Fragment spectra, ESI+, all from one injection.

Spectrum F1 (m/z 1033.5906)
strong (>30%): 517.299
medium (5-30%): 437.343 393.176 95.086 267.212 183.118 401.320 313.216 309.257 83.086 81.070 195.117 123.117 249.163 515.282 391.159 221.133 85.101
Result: Possibly a dimer of the ion at 517.299. Low-mass fragments fit 123.117 C9H15+, 95.086 C7H11+, 85.101 C6H13+, 83.086 C6H11+, 81.070 C6H9+. Retention 1076 s.

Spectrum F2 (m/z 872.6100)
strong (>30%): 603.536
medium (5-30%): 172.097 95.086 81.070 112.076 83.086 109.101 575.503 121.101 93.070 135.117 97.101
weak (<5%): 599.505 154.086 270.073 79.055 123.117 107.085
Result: Low-mass fragments fit 172.097 C8H14NO3+, 135.117 C10H15+, 121.101 C9H13+, 112.076 C6H10NO+, 109.101 C8H13+, 97.101 C7H13+, 95.086 C7H11+, 93.070 C7H9+, 83.086 C6H11+, 81.070 C6H9+. Retention 1077 s.

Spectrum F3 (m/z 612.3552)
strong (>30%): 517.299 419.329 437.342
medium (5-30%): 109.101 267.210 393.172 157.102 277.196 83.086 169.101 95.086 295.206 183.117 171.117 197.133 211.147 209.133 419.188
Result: C32H54NO8S+; most likely C32H50O8S as [M+NH4]+. No structure assigned. Likely class: Steroids and steroid derivatives. Retention 1078 s.
Peak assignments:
83.086 C6H11+
95.086 C7H11+
109.101 C8H13+
157.102 C12H13+
169.101 C13H13+
171.117 C13H15+
183.117 C14H15+
197.133 C15H17+
209.133 C16H17+
267.210 C20H27+
277.196 C21H25+
295.206 C21H27O+
393.172 C21H29O5S+
437.342 C30H45O2+
517.299 C30H45O5S+ (loss of C2H9NO3)
Candidates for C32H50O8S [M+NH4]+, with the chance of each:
Integracide A, C=C(CCC(C)C1CC=C2C3=C(C(O)C(OC(C)=O)C21C)C1(C)CC(O)C(OS(=O)(=O)O)C(C)(C)C1CC3)C(C)C: 0.45
CC(=O)OC=C(CCC(C)C1CC=C2C3=C(C(O)CC21C)C1(C)CC(O)C(OS(=O)(=O)O)C(C)(C)C1CC3)C(C)C: 0.06
something else: 0.49

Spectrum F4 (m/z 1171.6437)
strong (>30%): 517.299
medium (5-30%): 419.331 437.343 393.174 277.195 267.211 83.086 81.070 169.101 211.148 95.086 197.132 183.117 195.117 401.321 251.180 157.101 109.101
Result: Low-mass fragments fit 169.101 C13H13+, 157.101 C12H13+, 109.101 C8H13+, 95.086 C7H11+, 83.086 C6H11+, 81.070 C6H9+. Retention 1078 s.

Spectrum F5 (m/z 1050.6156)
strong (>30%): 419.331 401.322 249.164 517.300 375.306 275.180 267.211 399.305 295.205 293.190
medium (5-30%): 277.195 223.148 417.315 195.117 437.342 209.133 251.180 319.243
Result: No annotation. Retention 1079 s.

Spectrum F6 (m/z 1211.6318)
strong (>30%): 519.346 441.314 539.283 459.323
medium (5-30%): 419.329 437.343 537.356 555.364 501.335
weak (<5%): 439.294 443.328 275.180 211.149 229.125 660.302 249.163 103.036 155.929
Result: C64H100NaO16S2+; most likely C32H50O8S as [2M+Na]+. No structure assigned. This ion alone may not settle the call. Retention 1079 s.
Peak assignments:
419.329 C28H44NaO+
459.323 C30H44NaO2+

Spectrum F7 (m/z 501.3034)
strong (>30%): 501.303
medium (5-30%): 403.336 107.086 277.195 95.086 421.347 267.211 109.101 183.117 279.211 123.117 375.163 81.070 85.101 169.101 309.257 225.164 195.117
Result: Neutral losses: SO3 to 421.347. Low-mass fragments fit 169.101 C13H13+, 123.117 C9H15+, 109.101 C8H13+, 107.086 C8H11+, 95.086 C7H11+, 85.101 C6H13+, 81.070 C6H9+. Formula candidates: C30H45O4S+, score 0.30. Retention 1080 s.

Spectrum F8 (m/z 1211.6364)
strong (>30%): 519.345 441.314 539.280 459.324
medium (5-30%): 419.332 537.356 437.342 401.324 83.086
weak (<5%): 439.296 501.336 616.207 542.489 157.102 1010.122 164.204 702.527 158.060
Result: C64H100NaO16S2+; most likely C32H50O8S as [2M+Na]+. No structure assigned. This ion alone may not settle the call. Retention 1080 s.
Peak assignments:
83.086 C6H11+
439.296 C30H40NaO+

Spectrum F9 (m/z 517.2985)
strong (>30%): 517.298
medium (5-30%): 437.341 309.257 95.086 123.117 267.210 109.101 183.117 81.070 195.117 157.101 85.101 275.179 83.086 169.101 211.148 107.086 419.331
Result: Neutral losses: SO3 to 437.341. Formula candidates: C30H45O5S+, score 0.78. Under C30H45O5S+: fragment formulas: 437.341 C30H45O2+, 419.331 C30H43O+, 309.257 C23H33+, 275.179 C21H23+, 267.210 C20H27+, 211.148 C16H19+, 195.117 C15H15+, 183.117 C14H15+, 169.101 C13H13+, 157.101 C12H13+, 123.117 C9H15+, 109.101 C8H13+, 107.086 C8H11+, 95.086 C7H11+, 85.101 C6H13+, 83.086 C6H11+, 81.070 C6H9+. Retention 1081 s.

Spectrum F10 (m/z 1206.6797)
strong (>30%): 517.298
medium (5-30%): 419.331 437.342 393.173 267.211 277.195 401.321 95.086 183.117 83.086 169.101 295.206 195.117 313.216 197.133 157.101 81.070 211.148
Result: C64H104NO16S2+; most likely C32H50O8S as [2M+NH4]+. No structure assigned. This ion alone may not settle the call. Retention 1081 s.
Peak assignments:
81.070 C6H9+
83.086 C6H11+
95.086 C7H11+
157.101 C12H13+
169.101 C13H13+
183.117 C14H15+
195.117 C15H15+
197.133 C15H17+
211.148 C16H19+
267.211 C20H27+
277.195 C21H25+
295.206 C21H27O+
313.216 C21H29O2+
393.173 C21H29O5S+
401.321 C30H41+
419.331 C30H43O+
437.342 C30H45O2+

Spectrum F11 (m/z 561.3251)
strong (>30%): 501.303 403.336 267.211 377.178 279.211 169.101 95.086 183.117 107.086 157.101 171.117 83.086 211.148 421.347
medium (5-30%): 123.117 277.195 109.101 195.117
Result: Ion formula probably C32H49O6S+. Retention 1081 s.
Peak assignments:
83.086 C6H11+
95.086 C7H11+
107.086 C8H11+
109.101 C8H13+
123.117 C9H15+
157.101 C12H13+
169.101 C13H13+
171.117 C13H15+
183.117 C14H15+
195.117 C15H15+
211.148 C16H19+
267.211 C20H27+
277.195 C21H25+
279.211 C21H27+
377.178 C21H29O4S+
403.336 C30H43+
421.347 C30H45O+
501.303 C30H45O4S+ (loss of C2H4O2)
Candidates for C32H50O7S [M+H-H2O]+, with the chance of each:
C=C(CCC(C)C1CC=C2C3=C(C(O)C(OC(C)=O)C21C)C1(C)CCC(OS(=O)(=O)O)C(C)(C)C1CC3)C(C)C: 0.11
something else: 0.89

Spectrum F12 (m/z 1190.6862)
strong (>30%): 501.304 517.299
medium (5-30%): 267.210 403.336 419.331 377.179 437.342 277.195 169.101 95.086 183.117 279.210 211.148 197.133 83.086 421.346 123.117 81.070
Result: Low-mass fragments fit 169.101 C13H13+, 123.117 C9H15+, 95.086 C7H11+, 83.086 C6H11+, 81.070 C6H9+. Retention 1081 s.

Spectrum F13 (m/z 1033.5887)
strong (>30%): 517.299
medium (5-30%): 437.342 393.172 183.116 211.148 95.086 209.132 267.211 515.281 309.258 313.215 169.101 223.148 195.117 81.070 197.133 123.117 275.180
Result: Possibly a dimer of the ion at 517.299. Low-mass fragments fit 169.101 C13H13+, 123.117 C9H15+, 95.086 C7H11+, 81.070 C6H9+. Retention 1082 s.

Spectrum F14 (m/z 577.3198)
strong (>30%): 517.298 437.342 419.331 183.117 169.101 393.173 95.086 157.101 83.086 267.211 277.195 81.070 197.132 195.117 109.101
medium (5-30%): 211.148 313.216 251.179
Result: Neutral losses: C2H4O2 to 517.298. Low-mass fragments fit 169.101 C13H13+, 157.101 C12H13+, 109.101 C8H13+, 95.086 C7H11+, 83.086 C6H11+, 81.070 C6H9+. Formula candidates: C32H51O5P2+, score 0.14. Retention 1082 s.

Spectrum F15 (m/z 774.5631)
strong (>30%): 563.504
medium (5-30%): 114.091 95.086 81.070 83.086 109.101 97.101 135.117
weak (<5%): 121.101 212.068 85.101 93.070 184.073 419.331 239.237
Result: [M+H]+ of C42H80NO9P; a weak lead is CCCCCCCCC=CCCCCCCCC(=O)OC(COC(=O)CCCCCCCCCCCC)COP(=O)(O)OCCNC(=O)CCCCC or something close to it. Retention 1083 s.
Peak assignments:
81.070 C6H9+
83.086 C6H11+
85.101 C6H13+
95.086 C7H11+
97.101 C7H13+
109.101 C8H13+
114.091 C6H12NO+
121.101 C9H13+
135.117 C10H15+
212.068 C6H15NO5P+
563.504 C36H67O4+

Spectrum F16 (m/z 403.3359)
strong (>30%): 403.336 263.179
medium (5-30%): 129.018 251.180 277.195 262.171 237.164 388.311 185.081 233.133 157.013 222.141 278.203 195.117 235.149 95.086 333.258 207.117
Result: Low-mass fragments fit 157.013 C6H5O5+, 95.086 C7H11+. Retention 1084 s.

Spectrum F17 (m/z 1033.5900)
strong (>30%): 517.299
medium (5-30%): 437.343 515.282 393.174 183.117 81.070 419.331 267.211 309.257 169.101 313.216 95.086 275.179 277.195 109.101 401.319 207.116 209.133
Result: Possibly a dimer of the ion at 517.299. Low-mass fragments fit 169.101 C13H13+, 109.101 C8H13+, 95.086 C7H11+, 81.070 C6H9+. Retention 1084 s.

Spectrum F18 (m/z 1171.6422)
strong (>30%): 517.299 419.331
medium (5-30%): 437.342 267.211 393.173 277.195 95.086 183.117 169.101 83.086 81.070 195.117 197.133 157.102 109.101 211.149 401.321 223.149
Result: Low-mass fragments fit 169.101 C13H13+, 157.102 C12H13+, 109.101 C8H13+, 95.086 C7H11+, 83.086 C6H11+, 81.070 C6H9+. Retention 1084 s.

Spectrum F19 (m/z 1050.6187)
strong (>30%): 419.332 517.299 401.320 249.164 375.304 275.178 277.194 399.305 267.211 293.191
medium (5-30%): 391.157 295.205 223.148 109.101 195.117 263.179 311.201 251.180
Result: Low-mass fragments fit 109.101 C8H13+. Retention 1084 s.

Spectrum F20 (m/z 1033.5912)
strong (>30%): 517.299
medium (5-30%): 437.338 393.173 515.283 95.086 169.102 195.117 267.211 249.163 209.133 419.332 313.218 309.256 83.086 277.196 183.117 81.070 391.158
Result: Possibly a dimer of the ion at 517.299. Low-mass fragments fit 169.102 C13H13+, 95.086 C7H11+, 83.086 C6H11+, 81.070 C6H9+. Retention 1085 s.

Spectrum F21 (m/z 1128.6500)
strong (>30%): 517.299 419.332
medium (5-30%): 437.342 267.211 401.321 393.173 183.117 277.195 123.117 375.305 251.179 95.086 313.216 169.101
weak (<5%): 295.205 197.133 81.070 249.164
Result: Low-mass fragments fit 169.101 C13H13+, 123.117 C9H15+, 95.086 C7H11+. Retention 1085 s.

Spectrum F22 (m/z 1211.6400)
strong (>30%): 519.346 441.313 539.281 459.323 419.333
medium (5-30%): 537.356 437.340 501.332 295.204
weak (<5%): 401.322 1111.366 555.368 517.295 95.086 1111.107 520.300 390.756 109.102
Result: C64H100NaO16S2+; most likely C32H50O8S as [2M+Na]+. No structure assigned. This ion alone may not settle the call. Retention 1085 s.
Peak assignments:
295.204 C19H28NaO+
441.313 C30H42NaO+
459.323 C30H44NaO2+
501.332 C32H46NaO3+

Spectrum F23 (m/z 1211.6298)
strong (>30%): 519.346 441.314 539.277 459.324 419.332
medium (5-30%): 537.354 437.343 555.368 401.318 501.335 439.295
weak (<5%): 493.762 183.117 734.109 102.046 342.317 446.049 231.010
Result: Ion formula probably C64H100NaO16S2+. This ion alone may not settle the call. Retention 1085 s.

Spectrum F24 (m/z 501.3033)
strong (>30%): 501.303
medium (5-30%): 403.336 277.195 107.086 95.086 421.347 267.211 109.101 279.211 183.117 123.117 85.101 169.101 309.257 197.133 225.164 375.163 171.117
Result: Neutral losses: SO3 to 421.347. Low-mass fragments fit 171.117 C13H15+, 169.101 C13H13+, 123.117 C9H15+, 109.101 C8H13+, 107.086 C8H11+, 95.086 C7H11+, 85.101 C6H13+. Formula candidates: C30H45O4S+, score 0.26. Retention 1086 s.

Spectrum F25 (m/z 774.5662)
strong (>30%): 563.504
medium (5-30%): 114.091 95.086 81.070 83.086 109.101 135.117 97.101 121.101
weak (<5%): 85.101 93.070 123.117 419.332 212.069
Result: [M+H]+ of C42H80NO9P; a weak lead is CCCCCCCCC=CCCCCCCCC(=O)OC(COC(=O)CCCCCCCCCCCC)COP(=O)(O)OCCNC(=O)CCCCC or something close to it. Retention 1086 s.
Peak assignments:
81.070 C6H9+
83.086 C6H11+
85.101 C6H13+
93.070 C7H9+
95.086 C7H11+
97.101 C7H13+
109.101 C8H13+
114.091 C6H12NO+
121.101 C9H13+
123.117 C9H15+
135.117 C10H15+
563.504 C36H67O4+

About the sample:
Organism: Fusarium culmorum
Mass spectrometer: Q-Exactive
Preparation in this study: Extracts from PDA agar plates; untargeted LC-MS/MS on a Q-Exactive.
Medium: PDA agar
Treatment: monoculture
Title: Fusarium - Serratia Interaction
